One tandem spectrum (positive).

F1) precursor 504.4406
107.085 506 C8H11+
109.101 155 C8H13+
119.084 290 C9H11+
121.065 157 C8H9O+
121.100 473 C9H13+
123.117 433 C9H15+
125.096 235 C8H13O+
125.131 194 C9H17+
145.101 261 C11H13+
149.132 999 C11H17+
151.145 143
153.092 118 C9H13O2+
163.074 114 C10H11O2+
163.146 202 C12H19+
171.116 132 C13H15+
173.095 135 C12H13O+
173.133 157 C13H17+
191.104 280
199.148 236 C15H19+
203.144 136 C14H19O+
219.209 153 C16H27+
315.225 335
What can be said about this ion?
Best ion formula, uncertain: C32H58NO3+. Confidence 0.57. Retention time: 865 s.

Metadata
Species: Oldenlandia diffusa
Acquired on: 6545 Q-TOF LC/MS
Preparation in this study: 50% ethanol extract; LC-Q-TOF (Agilent 6545), positive ion mode, data-dependent acquisition.
Extract: 50% ethanol
Material: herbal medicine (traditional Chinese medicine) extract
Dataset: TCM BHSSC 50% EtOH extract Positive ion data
Tags: TCM, 50% EtOH extract
Accession: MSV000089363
